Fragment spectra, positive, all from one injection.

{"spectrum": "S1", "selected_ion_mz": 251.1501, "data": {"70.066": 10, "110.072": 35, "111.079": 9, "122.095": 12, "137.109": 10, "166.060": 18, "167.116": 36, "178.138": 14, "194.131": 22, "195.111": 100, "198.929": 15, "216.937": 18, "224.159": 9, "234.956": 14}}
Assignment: Likely formula C12H18N4O2 ([M+H]+, ion C12H19N4O2+). Likely class: Carboxylic acids and derivatives. Estimated probability 0.80. Observed at 37 s.
Structure candidates for C12H18N4O2 [M+H]+, most likely first: Cyclo(histidyl-leucyl), CC(C)CC1NC(=O)C(Cc2cnc[nH]2)NC1=O 0.37 | other 0.63
Peak formulas, by exact mass: 195.111: C10H15N2O2+ | 166.060: C7H8N3O2+ | 122.095: C8H12N+ | 111.079: C7H11O+ | 110.072: C5H8N3+ | 70.066: C4H8N+

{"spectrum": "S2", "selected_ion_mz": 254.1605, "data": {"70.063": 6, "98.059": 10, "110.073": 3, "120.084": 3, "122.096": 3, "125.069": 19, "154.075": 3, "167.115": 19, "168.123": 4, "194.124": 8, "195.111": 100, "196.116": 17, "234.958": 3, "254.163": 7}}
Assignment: Tentatively Verpacamide A, NC(N)=NCCCC1NC(=O)C2CCCN2C1=O or a related isomer (C11H19N5O2, [M+H]+). Estimated probability 0.66. Observed at 39 s.
Structure candidates for C11H19N5O2 [M+H]+, most likely first: Verpacamide A, NC(N)=NCCCC1NC(=O)C2CCCN2C1=O 0.66 | other 0.34

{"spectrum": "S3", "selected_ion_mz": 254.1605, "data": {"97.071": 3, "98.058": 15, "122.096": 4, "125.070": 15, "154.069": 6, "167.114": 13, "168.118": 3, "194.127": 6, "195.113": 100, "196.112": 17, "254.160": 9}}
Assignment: Tentatively Verpacamide A, NC(N)=NCCCC1NC(=O)C2CCCN2C1=O or a related isomer (C11H19N5O2, [M+H]+). Likely class: Carboxylic acids and derivatives. Estimated probability 0.67. Observed at 42 s.
Structure candidates for C11H19N5O2 [M+H]+, most likely first: Verpacamide A, NC(N)=NCCCC1NC(=O)C2CCCN2C1=O 0.67 | other 0.33
Peak formulas, by exact mass: 254.160: precursor | 195.113: C10H15N2O2+ | 194.127: C10H16N3O+ | 125.070: C6H9N2O+

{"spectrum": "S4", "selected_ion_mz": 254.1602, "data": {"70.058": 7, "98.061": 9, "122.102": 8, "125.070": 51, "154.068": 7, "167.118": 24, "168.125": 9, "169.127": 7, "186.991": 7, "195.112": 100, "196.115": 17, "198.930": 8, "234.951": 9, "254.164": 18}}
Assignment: Tentatively Verpacamide A, NC(N)=NCCCC1NC(=O)C2CCCN2C1=O or a related isomer (C11H19N5O2, [M+H]+). Likely class: Carboxylic acids and derivatives. Estimated probability 0.64. Observed at 48 s.
Structure candidates for C11H19N5O2 [M+H]+, most likely first: Verpacamide A, NC(N)=NCCCC1NC(=O)C2CCCN2C1=O 0.64 | other 0.36
Peak formulas, by exact mass: 254.164: precursor | 195.112: C10H15N2O2+ | 168.125: C7H14N5+ | 167.118: C9H15N2O+ | 125.070: C6H9N2O+ | 98.061: C5H8NO+

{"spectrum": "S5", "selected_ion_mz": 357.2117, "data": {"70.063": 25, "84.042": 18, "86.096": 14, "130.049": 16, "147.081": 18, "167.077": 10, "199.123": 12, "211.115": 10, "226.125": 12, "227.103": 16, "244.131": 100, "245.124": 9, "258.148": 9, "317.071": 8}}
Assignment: Likely formula C16H28N4O5 ([M+H]+, ion C16H29N4O5+). A better scan would help confirm this. Estimated probability 0.83. Observed at 96 s.
Structure candidates for C16H28N4O5 [M+H]+, most likely first: Ile-Pro-Gln, CCC(C)C(N)C(=O)N1CCCC1C(=O)NC(CCC(N)=O)C(=O)O 0.10 | Leu-Pro-Gln, CC(C)CC(N)C(=O)N1CCCC1C(=O)NC(CCC(N)=O)C(=O)O 0.07 | other 0.83
Peak formulas, by exact mass: 245.124: C9H17N4O4+ | 227.103: C10H15N2O4+ | 226.125: C15H16NO+ | 199.123: C13H15N2+ | 147.081: C10H11O+ | 130.049: C5H8NO3+ | 86.096: C5H12N+

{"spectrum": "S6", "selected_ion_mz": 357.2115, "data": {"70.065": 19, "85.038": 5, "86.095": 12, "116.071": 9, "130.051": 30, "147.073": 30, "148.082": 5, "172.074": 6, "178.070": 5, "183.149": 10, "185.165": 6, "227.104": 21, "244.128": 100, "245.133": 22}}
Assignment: Tentatively Ile-Pro-Gln, CCC(C)C(N)C(=O)N1CCCC1C(=O)NC(CCC(N)=O)C(=O)O or a related isomer (C16H28N4O5, [M+H]+). Estimated probability 0.53. Observed at 98 s.
Structure candidates for C16H28N4O5 [M+H]+, most likely first: Ile-Pro-Gln, CCC(C)C(N)C(=O)N1CCCC1C(=O)NC(CCC(N)=O)C(=O)O 0.38 | Leu-Pro-Gln, CC(C)CC(N)C(=O)N1CCCC1C(=O)NC(CCC(N)=O)C(=O)O 0.20 | other 0.42
Peak formulas, by exact mass: 244.128: C10H18N3O4+ | 185.165: C10H21N2O+ | 183.149: C10H19N2O+ | 178.070: C6H12NO5+ | 130.051: C5H8NO3+ | 116.071: C5H10NO2+ | 86.095: C5H12N+ | 85.038: C3H5N2O+ | 70.065: C4H8N+

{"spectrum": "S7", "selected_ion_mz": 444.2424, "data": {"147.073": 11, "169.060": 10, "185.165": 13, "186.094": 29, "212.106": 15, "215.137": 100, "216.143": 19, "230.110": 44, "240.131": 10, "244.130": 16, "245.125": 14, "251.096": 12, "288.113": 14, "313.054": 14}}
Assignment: Likely formula C19H33N5O7 ([M+H]+, ion C19H34N5O7+). A better scan would help confirm this. Estimated probability 0.75. Observed at 99 s.
Structure candidates for C19H33N5O7 [M+H]+, most likely first: CC(C)C(NC(=O)C1CCCN1C(=O)C(NC(=O)C(N)CCC(N)=O)C(C)O)C(=O)O (in silico) 0.10 | other 0.90
Peak formulas, by exact mass: 251.096: C7H15N4O6+ | 245.125: C9H17N4O4+ | 240.131: C6H18N5O5+ | 185.165: C10H21N2O+ | 169.060: C7H9N2O3+

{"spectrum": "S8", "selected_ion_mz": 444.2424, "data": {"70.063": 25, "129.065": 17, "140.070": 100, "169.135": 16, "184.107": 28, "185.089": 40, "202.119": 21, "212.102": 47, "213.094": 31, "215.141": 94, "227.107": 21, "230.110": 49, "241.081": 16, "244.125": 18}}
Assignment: Likely formula C19H33N5O7 ([M+H]+, ion C19H34N5O7+). A better scan would help confirm this. Estimated probability 0.73. Observed at 101 s.
Peak formulas, by exact mass: 244.125: C5H18N5O6+ | 227.107: C15H15O2+ | 212.102: C9H14N3O3+ | 202.119: C8H16N3O3+ | 184.107: C8H14N3O2+ | 169.135: C9H17N2O+ | 140.070: C7H10NO2+ | 129.065: C5H9N2O2+

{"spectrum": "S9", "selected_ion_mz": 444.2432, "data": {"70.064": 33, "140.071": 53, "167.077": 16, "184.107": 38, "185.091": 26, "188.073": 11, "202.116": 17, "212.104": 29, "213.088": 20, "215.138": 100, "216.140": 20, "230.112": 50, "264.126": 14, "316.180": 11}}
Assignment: Likely formula C19H33N5O7 ([M+H]+, ion C19H34N5O7+). A better scan would help confirm this. Estimated probability 0.78. Observed at 103 s.
Peak formulas, by exact mass: 215.138: C10H19N2O3+ | 213.088: C9H13N2O4+ | 202.116: C8H16N3O3+ | 184.107: C8H14N3O2+ | 140.071: C7H10NO2+ | 70.064: C4H8N+

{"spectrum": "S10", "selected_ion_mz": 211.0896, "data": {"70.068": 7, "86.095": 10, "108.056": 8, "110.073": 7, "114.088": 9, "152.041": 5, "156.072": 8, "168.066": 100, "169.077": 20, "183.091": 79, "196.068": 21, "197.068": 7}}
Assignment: Likely Pyocyanin, C[n+]1c2ccccc2nc2c([O-])cccc21 (C13H10N2O, [M+H]+). Estimated probability 0.87. Observed at 103 s.
Structure candidates for C13H10N2O [M+H]+, most likely first: Pyocyanin, C[n+]1c2ccccc2nc2c([O-])cccc21 0.87 | other 0.13
Peak formulas, by exact mass: 183.091: C12H11N2+ | 169.077: C11H9N2+

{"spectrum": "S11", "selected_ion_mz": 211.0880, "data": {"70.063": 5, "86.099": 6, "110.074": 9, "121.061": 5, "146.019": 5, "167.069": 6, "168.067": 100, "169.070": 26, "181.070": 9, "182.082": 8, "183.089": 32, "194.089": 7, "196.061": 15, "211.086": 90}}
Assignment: Best ion formula, uncertain: C13H11N2O+. A better scan would help confirm this. Estimated probability 0.70. Observed at 105 s.
Structure candidates, most likely first: Pyocyanin, C[n+]1c2ccccc2nc2c([O-])cccc21 as [M+H]+ 0.38 | C[n+]1c2ccccc2nc2cc(O)ccc21 as [M]+ 0.05 | other 0.57

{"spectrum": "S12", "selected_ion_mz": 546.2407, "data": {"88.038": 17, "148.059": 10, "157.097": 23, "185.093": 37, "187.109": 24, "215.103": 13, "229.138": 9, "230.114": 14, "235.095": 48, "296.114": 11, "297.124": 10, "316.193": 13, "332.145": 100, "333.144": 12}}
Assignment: Likely formula C22H35N5O11 ([M+H]+, ion C22H36N5O11+). Likely class: Polypeptides. A better scan would help confirm this. Estimated probability 0.88. Observed at 106 s.
Structure candidates for C22H35N5O11 [M+H]+, most likely first: CC(C)C(NC(=O)C(N)CC(=O)O)C(=O)N1CCCC1C(=O)NC(CO)C(=O)NC(CCC(=O)O)C(=O)O (in silico) 0.17 | other 0.83
Peak formulas, by exact mass: 333.144: C17H21N2O5+ | 316.193: C19H26NO3+ | 297.124: C17H17N2O3+ | 230.114: C9H16N3O4+ | 215.103: C9H15N2O4+ | 187.109: C8H15N2O3+ | 185.093: C8H13N2O3+ | 157.097: C7H13N2O2+

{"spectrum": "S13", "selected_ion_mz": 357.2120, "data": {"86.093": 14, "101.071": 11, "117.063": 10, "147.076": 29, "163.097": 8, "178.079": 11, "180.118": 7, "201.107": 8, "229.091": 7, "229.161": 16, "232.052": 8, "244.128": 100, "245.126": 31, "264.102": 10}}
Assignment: Likely formula C16H28N4O5 ([M+H]+, ion C16H29N4O5+). A better scan would help confirm this. Estimated probability 0.88. Observed at 107 s.
Structure candidates for C16H28N4O5 [M+H]+, most likely first: Ile-Pro-Gln, CCC(C)C(N)C(=O)N1CCCC1C(=O)NC(CCC(N)=O)C(=O)O 0.10 | Leu-Pro-Gln, CC(C)CC(N)C(=O)N1CCCC1C(=O)NC(CCC(N)=O)C(=O)O 0.07 | other 0.83
Peak formulas, by exact mass: 244.128: C10H18N3O4+ | 229.091: C8H13N4O4+ | 147.076: C5H11N2O3+ | 101.071: C4H9N2O+

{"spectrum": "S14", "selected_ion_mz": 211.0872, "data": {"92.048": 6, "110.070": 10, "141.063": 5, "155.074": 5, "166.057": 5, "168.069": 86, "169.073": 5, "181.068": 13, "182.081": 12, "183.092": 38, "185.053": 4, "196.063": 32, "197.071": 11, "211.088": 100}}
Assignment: Likely Pyocyanin, C[n+]1c2ccccc2nc2c([O-])cccc21 (C13H10N2O, [M+H]+). Estimated probability 0.87. Observed at 107 s.
Structure candidates for C13H10N2O [M+H]+, most likely first: Pyocyanin, C[n+]1c2ccccc2nc2c([O-])cccc21 0.87 | other 0.13
Peak formulas, by exact mass: 211.088: precursor | 197.071: C12H9N2O+ | 183.092: C12H11N2+ | 92.048: C6H6N+

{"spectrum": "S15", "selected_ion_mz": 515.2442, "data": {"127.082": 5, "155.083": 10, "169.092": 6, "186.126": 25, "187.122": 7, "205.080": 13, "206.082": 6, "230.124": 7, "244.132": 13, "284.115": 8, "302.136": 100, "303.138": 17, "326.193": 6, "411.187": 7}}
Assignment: Likely formula C21H34N6O9 ([M+H]+, ion C21H35N6O9+). Likely class: Carboxylic acids and derivatives. A better scan would help confirm this. Estimated probability 0.85. Observed at 108 s.
Structure candidates for C21H34N6O9 [M+H]+, most likely first: CC(C)C(NC(=O)C(N)CC(N)=O)C(=O)N1CCCC1C(=O)NCC(=O)NC(CCC(=O)O)C(=O)O (in silico) 0.17 | other 0.83
Peak formulas, by exact mass: 284.115: C13H18NO6+ | 244.132: C15H18NO2+ | 230.124: C8H16N5O3+ | 187.122: C12H15N2+ | 155.083: C7H11N2O2+

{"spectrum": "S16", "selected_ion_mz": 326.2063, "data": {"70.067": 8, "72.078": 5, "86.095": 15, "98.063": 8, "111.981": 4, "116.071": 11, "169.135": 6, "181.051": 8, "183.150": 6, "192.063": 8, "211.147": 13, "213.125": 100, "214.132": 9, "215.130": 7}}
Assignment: Likely formula C16H27N3O4 ([M+H]+, ion C16H28N3O4+). Estimated probability 0.84. Observed at 109 s.
Structure candidates for C16H27N3O4 [M+H]+, most likely first: Ile-Pro-Pro, CCC(C)C(N)C(=O)N1CCCC1C(=O)N1CCCC1C(=O)O 0.33 | Leu-Pro-Pro, CC(C)CC(N)C(=O)N1CCCC1C(=O)N1CCCC1C(=O)O 0.32 | other 0.35
Peak formulas, by exact mass: 214.132: C13H16N3+ | 183.150: C10H19N2O+ | 181.051: C9H9O4+ | 169.135: C9H17N2O+ | 116.071: C5H10NO2+ | 86.095: C5H12N+

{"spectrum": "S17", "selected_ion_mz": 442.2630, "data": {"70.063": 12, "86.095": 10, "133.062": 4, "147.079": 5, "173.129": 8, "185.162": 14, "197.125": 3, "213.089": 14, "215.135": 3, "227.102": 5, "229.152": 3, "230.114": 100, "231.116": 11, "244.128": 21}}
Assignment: Likely formula C20H35N5O6 ([M+H]+, ion C20H36N5O6+). Estimated probability 0.78. Observed at 111 s.
Structure candidates for C20H35N5O6 [M+H]+, most likely first: CCC(C)C(N)C(=O)NC(C(=O)N1CCCC1C(=O)NC(CC(N)=O)C(=O)O)C(C)C (in silico) 0.10 | CC(C)CC(N)C(=O)NC(C(=O)N1CCCC1C(=O)NC(CC(N)=O)C(=O)O)C(C)C (in silico) 0.05 | other 0.85
Peak formulas, by exact mass: 244.128: C10H18N3O4+ | 230.114: C9H16N3O4+ | 227.102: C10H15N2O4+ | 173.129: C8H17N2O2+ | 133.062: C4H9N2O3+ | 86.095: C5H12N+ | 70.063: C4H8N+

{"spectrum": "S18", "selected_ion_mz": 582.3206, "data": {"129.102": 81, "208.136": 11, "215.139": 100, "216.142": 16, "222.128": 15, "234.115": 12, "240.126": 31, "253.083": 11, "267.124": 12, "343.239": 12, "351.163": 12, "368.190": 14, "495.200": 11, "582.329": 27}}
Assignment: Likely formula C26H43N7O8 ([M+H]+, ion C26H44N7O8+). A better scan would help confirm this. Estimated probability 0.89. Observed at 112 s.
Peak formulas, by exact mass: 582.329: precursor | 343.239: C21H31N2O2+ | 222.128: C16H16N+ | 215.139: C10H19N2O3+ | 129.102: C6H13N2O+

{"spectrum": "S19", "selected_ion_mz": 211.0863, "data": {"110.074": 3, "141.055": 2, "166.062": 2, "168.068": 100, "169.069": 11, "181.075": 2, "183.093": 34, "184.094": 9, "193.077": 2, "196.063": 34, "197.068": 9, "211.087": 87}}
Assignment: Likely Pyocyanin, C[n+]1c2ccccc2nc2c([O-])cccc21 (C13H10N2O, [M+H]+). Likely class: Diazanaphthalenes. Estimated probability 0.89. Observed at 113 s.
Structure candidates for C13H10N2O [M+H]+, most likely first: Pyocyanin, C[n+]1c2ccccc2nc2c([O-])cccc21 0.89 | other 0.11
Peak formulas, by exact mass: 211.087: precursor | 183.093: C12H11N2+

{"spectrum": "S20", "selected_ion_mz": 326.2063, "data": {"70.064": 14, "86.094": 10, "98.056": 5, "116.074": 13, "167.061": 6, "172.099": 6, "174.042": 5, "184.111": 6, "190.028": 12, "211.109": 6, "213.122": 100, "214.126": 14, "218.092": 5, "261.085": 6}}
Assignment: Likely formula C16H27N3O4 ([M+H]+, ion C16H28N3O4+). A better scan would help confirm this. Estimated probability 0.73. Observed at 116 s.
Structure candidates for C16H27N3O4 [M+H]+, most likely first: Ile-Pro-Pro, CCC(C)C(N)C(=O)N1CCCC1C(=O)N1CCCC1C(=O)O 0.22 | Leu-Pro-Pro, CC(C)CC(N)C(=O)N1CCCC1C(=O)N1CCCC1C(=O)O 0.22 | other 0.56
Peak formulas, by exact mass: 213.122: C10H17N2O3+ | 211.109: C10H15N2O3+ | 184.111: C13H14N+ | 167.061: C11H7N2+ | 70.064: C4H8N+

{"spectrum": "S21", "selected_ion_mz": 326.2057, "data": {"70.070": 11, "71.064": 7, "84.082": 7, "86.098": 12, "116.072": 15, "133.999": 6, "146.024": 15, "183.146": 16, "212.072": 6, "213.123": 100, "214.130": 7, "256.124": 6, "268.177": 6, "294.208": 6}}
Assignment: Best ion formula, uncertain: C16H28N3O4+. Estimated probability 0.58. Observed at 118 s.
Structure candidates for C16H27N3O4 [M+H]+, most likely first: Ile-Pro-Pro, CCC(C)C(N)C(=O)N1CCCC1C(=O)N1CCCC1C(=O)O 0.38 | Leu-Pro-Pro, CC(C)CC(N)C(=O)N1CCCC1C(=O)N1CCCC1C(=O)O 0.13 | other 0.49
Peak formulas, by exact mass: 213.123: C10H17N2O3+ | 116.072: C5H10NO2+ | 86.098: C5H12N+ | 84.082: C5H10N+

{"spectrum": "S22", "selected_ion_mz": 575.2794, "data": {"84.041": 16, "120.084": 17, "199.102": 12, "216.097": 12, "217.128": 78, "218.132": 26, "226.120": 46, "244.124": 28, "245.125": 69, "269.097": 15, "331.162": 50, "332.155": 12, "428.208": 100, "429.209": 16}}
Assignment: Best ion formula, uncertain: C27H39N6O8+. A better scan would help confirm this. Estimated probability 0.65. Observed at 118 s.
Structure candidates for C27H38N6O8 [M+H]+, most likely first: NC(=O)CCC(NC(=O)C1CCCN1C(=O)C1CCCN1C(=O)C(N)Cc1ccccc1)C(=O)NC(CO)C(=O)O 0.48 | other 0.52
Peak formulas, by exact mass: 332.155: C12H22N5O6+ | 245.125: C9H17N4O4+ | 244.124: C5H18N5O6+ | 217.128: C8H17N4O3+ | 216.097: C8H14N3O4+ | 199.102: C4H15N4O5+

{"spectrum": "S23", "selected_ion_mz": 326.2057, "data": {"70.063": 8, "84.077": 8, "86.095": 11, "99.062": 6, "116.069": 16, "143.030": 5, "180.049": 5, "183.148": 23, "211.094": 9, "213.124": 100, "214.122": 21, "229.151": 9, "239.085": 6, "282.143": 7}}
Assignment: Likely formula C16H27N3O4 ([M+H]+, ion C16H28N3O4+). Estimated probability 0.81. Observed at 120 s.
Structure candidates for C16H27N3O4 [M+H]+, most likely first: Ile-Pro-Pro, CCC(C)C(N)C(=O)N1CCCC1C(=O)N1CCCC1C(=O)O 0.33 | Leu-Pro-Pro, CC(C)CC(N)C(=O)N1CCCC1C(=O)N1CCCC1C(=O)O 0.31 | other 0.36
Peak formulas, by exact mass: 282.143: C13H20N3O4+ | 214.122: C14H16NO+ | 213.124: C10H17N2O3+ | 183.148: C10H19N2O+ | 116.069: C5H10NO2+ | 86.095: C5H12N+

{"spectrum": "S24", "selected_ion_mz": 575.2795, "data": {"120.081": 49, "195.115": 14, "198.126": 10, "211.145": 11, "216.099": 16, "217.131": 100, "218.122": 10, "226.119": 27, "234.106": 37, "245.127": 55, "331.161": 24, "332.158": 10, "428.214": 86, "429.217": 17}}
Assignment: [M+H]+ of C27H38N6O8; probably NC(=O)CCC(NC(=O)C1CCCN1C(=O)C1CCCN1C(=O)C(N)Cc1ccccc1)C(=O)NC(CO)C(=O)O or a near isomer. Likely class: Polypeptides. Estimated probability 0.71. Observed at 122 s.
Structure candidates for C27H38N6O8 [M+H]+, most likely first: NC(=O)CCC(NC(=O)C1CCCN1C(=O)C1CCCN1C(=O)C(N)Cc1ccccc1)C(=O)NC(CO)C(=O)O 0.71 | other 0.29
Peak formulas, by exact mass: 234.106: C8H16N3O5+ | 226.119: C10H16N3O3+ | 217.131: C8H17N4O3+ | 216.099: C8H14N3O4+ | 211.145: C11H19N2O2+ | 198.126: C14H16N+ | 120.081: C8H10N+

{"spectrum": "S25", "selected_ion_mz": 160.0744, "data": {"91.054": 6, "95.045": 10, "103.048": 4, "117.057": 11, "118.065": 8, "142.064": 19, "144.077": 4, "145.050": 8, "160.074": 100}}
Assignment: Likely formula C10H9NO ([M+H]+, ion C10H10NO+). Estimated probability 0.75. Observed at 124 s.
Structure candidates for C10H9NO [M+H]+, most likely first: 1-[2-(ethenylideneamino)phenyl]ethanone, C=C=Nc1ccccc1C(C)=O 0.14 | Hydroxymethylquinoline, Cc1cc(O)c2ccccc2n1 0.06 | 3-Ethylidene-1,3-dihydroindol-2-one, CC=C1C(=O)Nc2ccccc21 0.03 | other 0.77
Peak formulas, by exact mass: 160.074: precursor | 142.064: C10H8N+ | 118.065: C8H8N+ | 91.054: C7H7+

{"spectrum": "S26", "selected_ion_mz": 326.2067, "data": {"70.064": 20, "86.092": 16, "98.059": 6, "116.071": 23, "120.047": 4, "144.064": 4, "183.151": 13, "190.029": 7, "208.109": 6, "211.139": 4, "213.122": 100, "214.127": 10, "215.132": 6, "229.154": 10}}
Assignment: Tentatively Ile-Pro-Pro, CCC(C)C(N)C(=O)N1CCCC1C(=O)N1CCCC1C(=O)O or a related isomer (C16H27N3O4, [M+H]+). Likely class: Polypeptides. Estimated probability 0.51. Observed at 126 s.
Structure candidates for C16H27N3O4 [M+H]+, most likely first: Ile-Pro-Pro, CCC(C)C(N)C(=O)N1CCCC1C(=O)N1CCCC1C(=O)O 0.37 | Leu-Pro-Pro, CC(C)CC(N)C(=O)N1CCCC1C(=O)N1CCCC1C(=O)O 0.30 | other 0.33
Peak formulas, by exact mass: 229.154: C11H21N2O3+ | 213.122: C10H17N2O3+ | 208.109: C10H14N3O2+ | 183.151: C10H19N2O+ | 116.071: C5H10NO2+ | 98.059: C5H8NO+ | 70.064: C4H8N+

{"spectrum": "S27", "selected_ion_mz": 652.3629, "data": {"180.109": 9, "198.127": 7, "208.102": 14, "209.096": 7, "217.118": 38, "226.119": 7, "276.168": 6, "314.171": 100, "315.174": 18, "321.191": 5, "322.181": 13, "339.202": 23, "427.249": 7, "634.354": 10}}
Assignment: Likely formula C30H49N7O9 ([M+H]+, ion C30H50N7O9+). Likely class: Polypeptides. Estimated probability 0.88. Observed at 127 s.
Structure candidates for C30H49N7O9 [M+H]+, most likely first: CC(C)CC(NC(=O)C1CCCN1C(=O)C(N)CCC(N)=O)C(=O)N1CCCC1C(=O)N1CCCC1C(=O)NC(C(=O)O)C(C)O (in silico) 0.13 | other 0.87
Peak formulas, by exact mass: 634.354: C30H48N7O8+ | 226.119: C10H16N3O3+ | 209.096: C15H13O+ | 208.102: C5H14N5O4+ | 198.127: C14H16N+

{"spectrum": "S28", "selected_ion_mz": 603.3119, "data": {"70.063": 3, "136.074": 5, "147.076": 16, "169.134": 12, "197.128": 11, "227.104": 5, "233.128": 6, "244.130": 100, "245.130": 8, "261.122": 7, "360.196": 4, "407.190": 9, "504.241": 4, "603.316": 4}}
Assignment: [M+H]+ of C29H42N6O8; probably CC(C)C(N)C(=O)N1CCCC1C(=O)NC(Cc1ccc(O)cc1)C(=O)N1CCCC1C(=O)NC(CCC(N)=O)C(=O)O or a near isomer. Likely class: Polypeptides. Estimated probability 0.78. Observed at 128 s.
Structure candidates for C29H42N6O8 [M+H]+, most likely first: CC(C)C(N)C(=O)N1CCCC1C(=O)NC(Cc1ccc(O)cc1)C(=O)N1CCCC1C(=O)NC(CCC(N)=O)C(=O)O 0.78 | other 0.22
Peak formulas, by exact mass: 603.316: precursor | 244.130: C10H18N3O4+ | 233.128: C13H17N2O2+ | 197.128: C10H17N2O2+ | 169.134: C9H17N2O+ | 147.076: C5H11N2O3+

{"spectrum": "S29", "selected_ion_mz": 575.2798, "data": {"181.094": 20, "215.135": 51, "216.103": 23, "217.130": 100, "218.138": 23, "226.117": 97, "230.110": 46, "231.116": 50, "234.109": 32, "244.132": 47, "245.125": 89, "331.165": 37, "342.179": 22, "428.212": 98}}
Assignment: Best ion formula, uncertain: C27H39N6O8+. A better scan would help confirm this. Estimated probability 0.68. Observed at 129 s.
Structure candidates for C27H38N6O8 [M+H]+, most likely first: NC(=O)CCC(NC(=O)C1CCCN1C(=O)C1CCCN1C(=O)C(N)Cc1ccccc1)C(=O)NC(CO)C(=O)O 0.24 | other 0.76
Peak formulas, by exact mass: 245.125: C9H17N4O4+ | 244.132: C15H18NO2+ | 234.109: C8H16N3O5+ | 231.116: C18H15+ | 217.130: C8H17N4O3+ | 216.103: C13H14NO2+ | 181.094: C4H13N4O4+

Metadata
Source: Pseudomonas aeruginosa
MS platform: microTOF LC
Strain: PA14
Genotype: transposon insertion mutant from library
Extract: ethyl acetate/methanol
Study: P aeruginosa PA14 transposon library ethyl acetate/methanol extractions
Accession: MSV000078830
